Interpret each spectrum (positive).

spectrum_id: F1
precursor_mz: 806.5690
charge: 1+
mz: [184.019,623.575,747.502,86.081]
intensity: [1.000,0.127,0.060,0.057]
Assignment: Best ion formula, uncertain: C46H81NO8P+. This scan alone may not settle the call. Much of the strong signal is not assigned to this ion. tR 1942 s.

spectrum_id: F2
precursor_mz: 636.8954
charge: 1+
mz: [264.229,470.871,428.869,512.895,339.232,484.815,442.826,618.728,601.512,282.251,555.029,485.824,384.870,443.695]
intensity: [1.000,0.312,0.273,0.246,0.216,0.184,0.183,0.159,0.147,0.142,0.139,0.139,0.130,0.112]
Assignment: Likely inorganic or metal-containing ion. Estimated probability 0.65. tR 1942 s.

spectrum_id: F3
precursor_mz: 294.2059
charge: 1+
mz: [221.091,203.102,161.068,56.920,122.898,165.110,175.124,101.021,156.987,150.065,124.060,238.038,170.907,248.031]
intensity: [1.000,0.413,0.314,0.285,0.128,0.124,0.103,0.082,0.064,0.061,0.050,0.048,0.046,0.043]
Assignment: Best ion formula, uncertain: C17H28NO3+. This scan alone may not settle the call. Much of the strong signal is not assigned to this ion. tR 1943 s.

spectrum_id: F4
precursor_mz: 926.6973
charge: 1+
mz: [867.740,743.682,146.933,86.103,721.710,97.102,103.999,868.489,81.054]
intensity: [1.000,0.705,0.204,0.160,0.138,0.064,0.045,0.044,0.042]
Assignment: Best ion formula, uncertain: C54H98NNaO7P+. This ion alone may not settle the call. Much of the strong signal is not assigned to this ion. tR 1947 s.

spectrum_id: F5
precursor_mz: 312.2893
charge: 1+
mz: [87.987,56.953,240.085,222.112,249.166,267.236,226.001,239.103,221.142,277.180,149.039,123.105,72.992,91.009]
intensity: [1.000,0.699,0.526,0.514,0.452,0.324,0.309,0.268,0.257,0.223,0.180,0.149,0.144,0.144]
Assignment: Best ion formula, uncertain: C19H38NO2+. tR 1943 s.

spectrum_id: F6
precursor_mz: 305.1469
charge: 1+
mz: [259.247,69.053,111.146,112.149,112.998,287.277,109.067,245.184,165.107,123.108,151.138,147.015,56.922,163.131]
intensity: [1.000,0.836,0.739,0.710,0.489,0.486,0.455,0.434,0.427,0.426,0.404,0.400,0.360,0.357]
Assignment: Best ion formula, uncertain: C14H22N2NaO4+. This ion alone may not settle the call. Much of the strong signal is not assigned to this ion. tR 1945 s.

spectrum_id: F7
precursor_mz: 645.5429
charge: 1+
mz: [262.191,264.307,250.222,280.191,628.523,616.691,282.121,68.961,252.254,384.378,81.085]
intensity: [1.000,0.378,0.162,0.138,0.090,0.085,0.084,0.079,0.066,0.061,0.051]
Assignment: Best ion formula, uncertain: C39H74NaO5+. tR 1943 s.
Fragment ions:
- 262.191 C17H26O2+•

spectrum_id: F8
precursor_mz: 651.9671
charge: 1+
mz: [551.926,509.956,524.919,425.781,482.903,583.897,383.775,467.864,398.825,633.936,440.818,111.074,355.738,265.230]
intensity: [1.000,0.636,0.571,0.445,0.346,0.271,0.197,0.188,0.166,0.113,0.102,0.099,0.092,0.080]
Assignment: Likely inorganic or metal-containing ion. Estimated probability 0.65. tR 1943 s.

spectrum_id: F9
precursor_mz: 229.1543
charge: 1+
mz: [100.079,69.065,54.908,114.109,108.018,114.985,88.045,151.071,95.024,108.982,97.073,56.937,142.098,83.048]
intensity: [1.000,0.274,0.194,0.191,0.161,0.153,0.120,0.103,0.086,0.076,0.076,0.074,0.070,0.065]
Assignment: Best ion formula, uncertain: C11H21N2O3+. This scan alone may not settle the call. Much of the strong signal is not assigned to this ion. tR 1943 s.

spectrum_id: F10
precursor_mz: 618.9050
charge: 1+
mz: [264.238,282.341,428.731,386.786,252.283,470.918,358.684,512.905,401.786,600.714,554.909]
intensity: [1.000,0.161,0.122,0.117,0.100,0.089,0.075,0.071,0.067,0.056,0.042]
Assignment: Likely inorganic or metal-containing ion. Estimated probability 0.65. tR 1942 s.

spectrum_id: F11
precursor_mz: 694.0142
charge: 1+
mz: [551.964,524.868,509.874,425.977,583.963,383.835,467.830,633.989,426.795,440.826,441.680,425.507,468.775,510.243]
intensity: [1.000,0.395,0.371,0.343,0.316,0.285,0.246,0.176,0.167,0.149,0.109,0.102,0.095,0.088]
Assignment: Likely inorganic or metal-containing ion. Estimated probability 0.65. tR 1943 s.

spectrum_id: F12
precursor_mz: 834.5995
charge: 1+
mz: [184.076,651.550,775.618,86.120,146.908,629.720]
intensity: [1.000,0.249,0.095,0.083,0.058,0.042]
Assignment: Ion C48H85NO8P+, likely [M+H]+ of C48H84NO8P; structure open. Class: Glycerophospholipids. Estimated probability 0.84. tR 1943 s.
Fragment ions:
- 184.076 C12H10NO+
- 651.550 C47H71O+ (loss of CH14NO7P)

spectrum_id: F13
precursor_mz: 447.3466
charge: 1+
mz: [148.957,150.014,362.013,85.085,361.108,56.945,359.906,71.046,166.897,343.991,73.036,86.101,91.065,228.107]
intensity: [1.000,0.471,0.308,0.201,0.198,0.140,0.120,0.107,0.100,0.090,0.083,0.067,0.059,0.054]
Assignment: Best ion formula, uncertain: C28H47O4+. Much of the strong signal is not assigned to this ion. tR 1945 s.

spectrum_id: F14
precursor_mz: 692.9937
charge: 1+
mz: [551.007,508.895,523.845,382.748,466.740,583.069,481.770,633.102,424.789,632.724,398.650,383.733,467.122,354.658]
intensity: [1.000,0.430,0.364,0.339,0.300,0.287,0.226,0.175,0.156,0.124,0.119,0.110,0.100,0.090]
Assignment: Likely inorganic or metal-containing ion. Estimated probability 0.65. tR 1941 s.

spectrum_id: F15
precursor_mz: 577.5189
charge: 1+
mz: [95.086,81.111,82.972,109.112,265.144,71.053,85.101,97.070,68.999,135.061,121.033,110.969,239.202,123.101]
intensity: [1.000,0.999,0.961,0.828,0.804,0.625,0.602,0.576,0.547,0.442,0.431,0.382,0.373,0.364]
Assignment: Best ion formula, uncertain: C37H69O4+. tR 1947 s.

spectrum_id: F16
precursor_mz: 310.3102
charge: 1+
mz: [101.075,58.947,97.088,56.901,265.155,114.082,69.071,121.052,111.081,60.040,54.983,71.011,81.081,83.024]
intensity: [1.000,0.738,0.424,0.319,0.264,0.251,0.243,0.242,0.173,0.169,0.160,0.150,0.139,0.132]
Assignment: Not annotated. tR 1944 s.

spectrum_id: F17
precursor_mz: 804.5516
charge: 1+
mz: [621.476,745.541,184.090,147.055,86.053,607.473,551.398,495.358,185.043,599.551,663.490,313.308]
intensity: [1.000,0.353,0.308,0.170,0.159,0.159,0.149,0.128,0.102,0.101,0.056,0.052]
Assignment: Best ion formula, uncertain: C44H80NNaO8P+. Class: Glycerophospholipids. Estimated probability 0.67. tR 1943 s.
Fragment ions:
- 185.043 C8H9O5+
- 313.308 C20H41O2+
- 495.358 C29H52O4P+
- 745.541 C44H76NO6P+•

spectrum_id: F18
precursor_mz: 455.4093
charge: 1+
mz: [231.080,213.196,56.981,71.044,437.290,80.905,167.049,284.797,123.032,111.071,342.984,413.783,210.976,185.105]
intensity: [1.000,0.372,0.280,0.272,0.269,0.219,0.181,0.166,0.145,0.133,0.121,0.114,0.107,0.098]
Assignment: Best ion formula, uncertain: C28H55O4+. tR 1948 s.

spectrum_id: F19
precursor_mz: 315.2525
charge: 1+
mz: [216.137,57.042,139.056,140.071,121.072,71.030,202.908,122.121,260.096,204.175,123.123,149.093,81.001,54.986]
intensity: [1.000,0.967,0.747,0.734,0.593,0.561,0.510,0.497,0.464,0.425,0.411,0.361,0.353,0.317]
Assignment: Unknown. tR 1944 s.

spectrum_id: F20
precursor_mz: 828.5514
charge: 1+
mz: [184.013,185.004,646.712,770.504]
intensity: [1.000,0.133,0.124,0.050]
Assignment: A weak lead: PC 38:6, C46H80NO8P, [M+Na]+. This ion alone may not settle the call. Estimated probability 0.62. tR 1947 s.
Fragment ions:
- 184.013 C5H8NNaO3P+

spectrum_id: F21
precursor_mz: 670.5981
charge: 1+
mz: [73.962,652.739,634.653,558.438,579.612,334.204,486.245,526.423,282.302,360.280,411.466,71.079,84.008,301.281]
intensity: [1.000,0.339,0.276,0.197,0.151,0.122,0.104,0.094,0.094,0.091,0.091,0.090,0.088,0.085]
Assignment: Best ion formula, uncertain: C40H80NO6+. tR 1942 s.

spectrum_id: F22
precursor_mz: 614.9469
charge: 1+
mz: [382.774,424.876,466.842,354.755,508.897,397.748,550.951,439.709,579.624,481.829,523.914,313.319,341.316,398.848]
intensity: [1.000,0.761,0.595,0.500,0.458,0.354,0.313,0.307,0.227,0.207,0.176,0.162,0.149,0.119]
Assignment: Likely inorganic or metal-containing ion. Estimated probability 0.65. tR 1944 s.

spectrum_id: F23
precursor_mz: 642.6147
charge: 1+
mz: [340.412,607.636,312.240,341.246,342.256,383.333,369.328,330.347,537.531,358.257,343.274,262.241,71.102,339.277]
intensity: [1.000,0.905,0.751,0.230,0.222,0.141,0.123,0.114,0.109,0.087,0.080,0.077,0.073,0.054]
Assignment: Best ion formula, uncertain: C38H80N3O4+. This ion alone may not settle the call. tR 1944 s.

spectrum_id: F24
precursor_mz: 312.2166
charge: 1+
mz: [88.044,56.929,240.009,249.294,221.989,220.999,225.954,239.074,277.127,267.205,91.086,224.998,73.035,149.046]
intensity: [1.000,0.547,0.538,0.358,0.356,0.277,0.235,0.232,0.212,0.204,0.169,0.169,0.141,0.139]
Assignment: Best ion formula, uncertain: C17H30NO4+. tR 1943 s.

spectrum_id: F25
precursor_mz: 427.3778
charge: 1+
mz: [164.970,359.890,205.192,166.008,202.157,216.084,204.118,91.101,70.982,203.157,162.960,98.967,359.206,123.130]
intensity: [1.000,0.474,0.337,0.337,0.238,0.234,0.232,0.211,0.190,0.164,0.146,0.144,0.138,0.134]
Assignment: Ion formula C26H51O4+; adduct and structure open. This scan alone may not settle the call. Much of the strong signal is not assigned to this ion. tR 1942 s.

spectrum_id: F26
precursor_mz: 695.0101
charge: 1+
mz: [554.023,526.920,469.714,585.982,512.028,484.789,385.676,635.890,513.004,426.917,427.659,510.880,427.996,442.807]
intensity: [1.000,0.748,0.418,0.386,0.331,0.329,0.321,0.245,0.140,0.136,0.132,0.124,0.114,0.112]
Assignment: Likely inorganic or metal-containing ion. Estimated probability 0.65. tR 1943 s.

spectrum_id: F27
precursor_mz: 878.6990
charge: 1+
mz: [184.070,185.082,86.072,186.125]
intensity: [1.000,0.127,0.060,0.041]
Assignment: Best ion formula, uncertain: C52H97NO7P+. tR 1942 s.

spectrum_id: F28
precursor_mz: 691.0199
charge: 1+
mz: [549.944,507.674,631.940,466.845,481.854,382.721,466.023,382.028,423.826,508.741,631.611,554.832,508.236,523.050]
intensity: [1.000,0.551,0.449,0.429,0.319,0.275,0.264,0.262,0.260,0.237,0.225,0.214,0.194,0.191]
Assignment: Likely inorganic or metal-containing ion. Estimated probability 0.65. tR 1942 s.

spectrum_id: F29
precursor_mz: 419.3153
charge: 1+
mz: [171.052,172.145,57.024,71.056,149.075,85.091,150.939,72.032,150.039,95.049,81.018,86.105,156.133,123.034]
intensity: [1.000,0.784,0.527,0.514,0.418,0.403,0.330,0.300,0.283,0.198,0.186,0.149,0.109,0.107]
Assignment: Best ion formula, uncertain: C26H43O4+. Much of the strong signal is not assigned to this ion. tR 1942 s.

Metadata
Species: Homo sapiens
Mass spectrometer: Orbitrap Eclipse
Method: MS/MS in quadrupole linear ion trap
Material: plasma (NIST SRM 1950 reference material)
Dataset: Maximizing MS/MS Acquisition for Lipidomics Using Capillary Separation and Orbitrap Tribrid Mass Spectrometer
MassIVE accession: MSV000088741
